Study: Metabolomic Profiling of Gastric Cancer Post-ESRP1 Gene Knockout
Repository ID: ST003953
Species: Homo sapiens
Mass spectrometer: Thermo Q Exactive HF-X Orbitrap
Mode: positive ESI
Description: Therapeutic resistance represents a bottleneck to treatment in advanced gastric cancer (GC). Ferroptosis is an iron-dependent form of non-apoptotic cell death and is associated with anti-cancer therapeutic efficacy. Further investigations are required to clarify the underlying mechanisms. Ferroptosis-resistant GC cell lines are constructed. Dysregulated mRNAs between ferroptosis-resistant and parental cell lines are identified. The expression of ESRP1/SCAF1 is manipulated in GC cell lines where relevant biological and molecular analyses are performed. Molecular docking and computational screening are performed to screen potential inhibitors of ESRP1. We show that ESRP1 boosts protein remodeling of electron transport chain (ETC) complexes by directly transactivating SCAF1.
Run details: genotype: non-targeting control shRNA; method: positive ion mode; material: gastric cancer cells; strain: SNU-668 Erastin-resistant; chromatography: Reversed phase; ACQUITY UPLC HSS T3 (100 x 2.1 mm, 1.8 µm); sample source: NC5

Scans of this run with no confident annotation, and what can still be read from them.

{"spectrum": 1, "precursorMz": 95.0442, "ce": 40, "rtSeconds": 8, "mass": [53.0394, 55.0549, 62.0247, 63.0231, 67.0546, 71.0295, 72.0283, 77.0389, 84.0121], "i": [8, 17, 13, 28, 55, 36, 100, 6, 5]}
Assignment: Not annotated. The spectrum may be mixed.

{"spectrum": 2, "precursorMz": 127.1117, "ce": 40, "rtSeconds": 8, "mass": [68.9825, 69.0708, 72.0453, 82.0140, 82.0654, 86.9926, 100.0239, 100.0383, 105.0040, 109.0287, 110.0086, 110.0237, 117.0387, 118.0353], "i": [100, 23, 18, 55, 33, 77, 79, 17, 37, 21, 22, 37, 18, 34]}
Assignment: Ion formula probably C8H15O+. Another ion of the same compound would help confirm this. Much of the strong signal is not assigned to this ion. The spectrum may be mixed.

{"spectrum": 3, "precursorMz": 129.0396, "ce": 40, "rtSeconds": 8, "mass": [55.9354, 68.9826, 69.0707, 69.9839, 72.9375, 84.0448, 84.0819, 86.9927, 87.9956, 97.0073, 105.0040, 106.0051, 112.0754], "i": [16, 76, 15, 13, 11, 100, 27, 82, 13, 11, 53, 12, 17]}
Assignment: Reads as magnesium adduct ion (MgC4H9O3+). Confidence 0.75. The spectrum may be mixed.

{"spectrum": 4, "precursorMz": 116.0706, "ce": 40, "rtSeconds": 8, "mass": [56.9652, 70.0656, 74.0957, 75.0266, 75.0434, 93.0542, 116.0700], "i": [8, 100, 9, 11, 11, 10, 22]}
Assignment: [M+H]+ of C5H9NO2; a weak lead is Proline, O=C(O)C1CCCN1 or something close to it. Confidence 0.66.
Peak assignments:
  116.0700: precursor
  75.0434: C3H7O2+ (C2H3N lost)
  70.0656: C4H8N+ (CH2O2 lost)
Ranked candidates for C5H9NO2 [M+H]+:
  Proline, O=C(O)C1CCCN1 (0.33)
  other (0.67)

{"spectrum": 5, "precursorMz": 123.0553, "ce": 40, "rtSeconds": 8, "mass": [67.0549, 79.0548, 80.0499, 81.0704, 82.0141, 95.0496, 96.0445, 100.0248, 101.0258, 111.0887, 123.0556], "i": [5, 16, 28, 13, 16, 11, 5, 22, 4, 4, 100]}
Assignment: Likely Nicotinamide, NC(=O)c1cccnc1 or a close isomer (C6H6N2O, [M+H]+). The spectrum may be mixed.

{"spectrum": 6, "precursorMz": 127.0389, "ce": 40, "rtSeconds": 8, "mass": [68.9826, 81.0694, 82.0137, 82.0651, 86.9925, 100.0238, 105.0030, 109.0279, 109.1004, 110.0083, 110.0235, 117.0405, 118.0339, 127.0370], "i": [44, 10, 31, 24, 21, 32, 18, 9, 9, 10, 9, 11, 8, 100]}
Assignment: Reads as magnesium adduct ion (MgC8H7+). Confidence 0.51. The spectrum may be mixed.

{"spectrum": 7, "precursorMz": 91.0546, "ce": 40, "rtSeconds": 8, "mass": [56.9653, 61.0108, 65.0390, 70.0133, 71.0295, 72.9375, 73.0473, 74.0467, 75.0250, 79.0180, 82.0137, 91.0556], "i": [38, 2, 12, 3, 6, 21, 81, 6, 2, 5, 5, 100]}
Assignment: Reads as siloxane background ion. Confidence 0.95. The spectrum may be mixed.

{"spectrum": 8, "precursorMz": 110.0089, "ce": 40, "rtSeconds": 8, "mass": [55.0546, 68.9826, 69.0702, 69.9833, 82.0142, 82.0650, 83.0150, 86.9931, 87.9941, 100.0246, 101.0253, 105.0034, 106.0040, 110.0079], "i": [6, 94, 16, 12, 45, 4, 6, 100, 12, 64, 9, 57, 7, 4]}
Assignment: Reads as magnesium adduct ion (MgC3H4NO2+). Confidence 0.96.

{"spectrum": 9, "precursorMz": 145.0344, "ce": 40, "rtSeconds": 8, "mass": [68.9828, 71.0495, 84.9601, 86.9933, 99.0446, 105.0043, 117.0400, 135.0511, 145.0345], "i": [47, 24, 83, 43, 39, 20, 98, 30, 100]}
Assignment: Mass differences fit CO to 117.0400. The spectrum may be mixed.

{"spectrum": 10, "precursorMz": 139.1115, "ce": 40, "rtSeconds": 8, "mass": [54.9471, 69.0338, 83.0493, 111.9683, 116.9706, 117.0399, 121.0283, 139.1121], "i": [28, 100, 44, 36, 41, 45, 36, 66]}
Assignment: Ion formula C9H15O+; adduct and structure open.

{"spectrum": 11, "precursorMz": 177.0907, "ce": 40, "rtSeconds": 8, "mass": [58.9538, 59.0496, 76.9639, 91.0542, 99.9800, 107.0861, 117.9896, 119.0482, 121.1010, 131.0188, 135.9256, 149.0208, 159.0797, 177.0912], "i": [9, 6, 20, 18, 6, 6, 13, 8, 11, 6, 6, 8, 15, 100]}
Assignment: Ion formula C11H13O2+; adduct and structure open.

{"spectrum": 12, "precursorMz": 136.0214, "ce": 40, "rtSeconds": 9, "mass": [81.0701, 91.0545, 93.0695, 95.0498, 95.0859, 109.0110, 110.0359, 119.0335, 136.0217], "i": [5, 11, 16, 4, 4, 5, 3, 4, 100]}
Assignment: Ion formula probably C7H6NS+. The call may need more than this one scan. The spectrum may be mixed.

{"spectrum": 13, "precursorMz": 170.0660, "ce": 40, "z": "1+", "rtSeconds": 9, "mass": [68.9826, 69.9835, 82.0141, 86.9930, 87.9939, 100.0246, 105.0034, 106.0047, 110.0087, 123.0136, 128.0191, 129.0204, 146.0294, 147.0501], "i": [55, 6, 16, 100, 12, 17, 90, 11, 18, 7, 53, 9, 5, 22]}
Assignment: Reads as magnesium adduct ion (MgC6H12NO3+). Confidence 0.86.

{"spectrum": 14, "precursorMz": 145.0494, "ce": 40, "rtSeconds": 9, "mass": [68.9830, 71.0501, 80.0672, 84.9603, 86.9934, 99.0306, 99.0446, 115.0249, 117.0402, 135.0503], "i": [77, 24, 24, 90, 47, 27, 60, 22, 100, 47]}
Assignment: Ion formula C6H9O4+; adduct and structure open. Much of the strong signal is not assigned to this ion. The spectrum may be mixed.

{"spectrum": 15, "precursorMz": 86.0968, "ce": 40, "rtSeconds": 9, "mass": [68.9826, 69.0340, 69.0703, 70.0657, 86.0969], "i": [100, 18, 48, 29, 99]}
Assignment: Likely formula C5H11N ([M+H]+, ion C5H12N+).

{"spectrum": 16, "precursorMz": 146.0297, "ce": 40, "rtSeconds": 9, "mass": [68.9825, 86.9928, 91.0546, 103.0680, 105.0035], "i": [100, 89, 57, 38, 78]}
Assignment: Reads as magnesium adduct ion (MgC3H8NO4+). Confidence 0.61.

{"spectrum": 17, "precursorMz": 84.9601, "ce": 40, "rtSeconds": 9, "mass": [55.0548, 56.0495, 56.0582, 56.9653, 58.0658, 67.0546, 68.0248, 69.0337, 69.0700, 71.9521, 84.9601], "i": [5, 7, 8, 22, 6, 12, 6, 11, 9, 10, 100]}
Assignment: Mass differences fit CO to 56.9653. The spectrum may be mixed.

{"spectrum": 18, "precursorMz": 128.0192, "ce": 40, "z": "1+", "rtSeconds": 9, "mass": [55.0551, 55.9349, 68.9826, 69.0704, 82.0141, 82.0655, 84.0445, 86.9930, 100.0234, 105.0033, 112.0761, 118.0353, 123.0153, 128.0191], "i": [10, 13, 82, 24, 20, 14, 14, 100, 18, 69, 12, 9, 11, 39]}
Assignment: Reads as magnesium adduct ion (MgC3H6NO3+). Confidence 0.82.

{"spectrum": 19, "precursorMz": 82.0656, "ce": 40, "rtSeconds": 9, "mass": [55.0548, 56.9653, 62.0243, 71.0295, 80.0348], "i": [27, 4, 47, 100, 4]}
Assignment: By mass alone: 55.0548 C4H7+. The spectrum may be mixed.

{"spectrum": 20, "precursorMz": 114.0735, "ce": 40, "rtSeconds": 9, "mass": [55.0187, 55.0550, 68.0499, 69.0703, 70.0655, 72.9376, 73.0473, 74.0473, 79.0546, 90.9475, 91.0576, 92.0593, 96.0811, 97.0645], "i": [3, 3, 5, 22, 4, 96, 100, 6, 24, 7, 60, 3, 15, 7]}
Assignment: No annotation. The spectrum may be mixed.

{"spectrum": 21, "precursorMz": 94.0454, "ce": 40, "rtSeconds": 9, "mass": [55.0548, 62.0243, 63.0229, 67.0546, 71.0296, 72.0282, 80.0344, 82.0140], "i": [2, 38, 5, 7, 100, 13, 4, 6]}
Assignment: Unassigned.

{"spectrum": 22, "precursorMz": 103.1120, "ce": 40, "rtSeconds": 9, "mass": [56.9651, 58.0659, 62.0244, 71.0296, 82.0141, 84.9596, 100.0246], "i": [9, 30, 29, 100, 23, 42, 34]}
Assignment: Ion formula probably C6H15O+. Another ion of the same compound would help confirm this. Much of the strong signal is not assigned to this ion.

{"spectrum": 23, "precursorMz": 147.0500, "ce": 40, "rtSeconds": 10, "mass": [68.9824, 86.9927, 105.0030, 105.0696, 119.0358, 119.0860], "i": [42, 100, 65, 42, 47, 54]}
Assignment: Reads as magnesium adduct ion (MgC4H11O4+). A better scan would help confirm this. Confidence 0.78.

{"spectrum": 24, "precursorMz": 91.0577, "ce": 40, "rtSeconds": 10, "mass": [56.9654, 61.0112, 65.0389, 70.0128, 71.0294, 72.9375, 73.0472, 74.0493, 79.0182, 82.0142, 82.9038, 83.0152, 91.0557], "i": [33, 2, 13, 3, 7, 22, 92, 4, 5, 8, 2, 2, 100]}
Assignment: Reads as siloxane background ion. Confidence 0.95. The spectrum may be mixed.

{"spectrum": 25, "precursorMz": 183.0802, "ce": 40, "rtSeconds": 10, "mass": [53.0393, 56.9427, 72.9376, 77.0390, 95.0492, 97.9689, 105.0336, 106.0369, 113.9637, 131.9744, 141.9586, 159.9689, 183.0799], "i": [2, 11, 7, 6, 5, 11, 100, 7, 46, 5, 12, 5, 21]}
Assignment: [M+H]+ of C13H10O; a weak lead is Benzophenone, O=C(c1ccccc1)c1ccccc1 or something close to it. Confidence 0.68. The spectrum may be mixed.
Peak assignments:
  183.0799: precursor
  105.0336: C7H5O+ (C6H6 lost)
  95.0492: C6H7O+ (C7H4 lost)
  77.0390: C6H5+ (C7H6O lost)
Ranked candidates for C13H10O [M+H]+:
  Benzophenone, O=C(c1ccccc1)c1ccccc1 (0.48)
  other (0.52)

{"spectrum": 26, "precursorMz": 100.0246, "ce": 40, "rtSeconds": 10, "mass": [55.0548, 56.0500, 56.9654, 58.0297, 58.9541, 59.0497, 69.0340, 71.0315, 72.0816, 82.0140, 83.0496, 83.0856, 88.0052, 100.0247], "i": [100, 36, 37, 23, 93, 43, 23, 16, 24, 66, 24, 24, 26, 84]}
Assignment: Mass differences fit H2O to 82.0140.

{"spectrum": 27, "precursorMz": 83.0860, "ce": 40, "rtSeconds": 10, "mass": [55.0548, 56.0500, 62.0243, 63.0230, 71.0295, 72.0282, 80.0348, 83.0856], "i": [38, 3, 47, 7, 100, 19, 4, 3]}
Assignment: Mass differences fit C2H4 to 55.0548. By mass alone: 55.0548 C4H7+. The spectrum may be mixed.

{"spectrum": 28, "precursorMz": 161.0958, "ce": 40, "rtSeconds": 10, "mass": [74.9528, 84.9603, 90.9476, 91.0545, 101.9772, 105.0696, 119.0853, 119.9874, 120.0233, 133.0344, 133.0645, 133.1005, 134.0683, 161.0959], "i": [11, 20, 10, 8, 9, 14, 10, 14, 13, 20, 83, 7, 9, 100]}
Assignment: Likely formula C11H12O ([M+H]+, ion C11H13O+). Confidence 0.83.
Peak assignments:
  161.0959: precursor
  133.1005: C10H13+ (CO lost)
  133.0645: C9H9O+ (C2H4 lost)
  119.0853: C9H11+ (C2H2O lost)
  105.0696: C8H9+ (C3H4O lost)
  91.0545: C7H7+ (C4H6O lost)
Ranked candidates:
  Ethyl 3-phenylpropionate, CCOC(=O)CCc1ccccc1 as [M+H-H2O]+ (0.07)
  1-(4-prop-2-enylphenyl)ethanone, C=CCc1ccc(C(C)=O)cc1 as [M+H]+ (0.04)
  other (0.89)

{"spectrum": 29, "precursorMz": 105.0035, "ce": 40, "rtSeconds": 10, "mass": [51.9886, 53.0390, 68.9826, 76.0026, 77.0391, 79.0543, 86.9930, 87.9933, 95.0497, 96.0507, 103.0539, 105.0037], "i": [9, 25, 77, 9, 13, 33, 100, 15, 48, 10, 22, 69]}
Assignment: Mass differences fit H2O to 86.9930, 2 H2O to 68.9826.
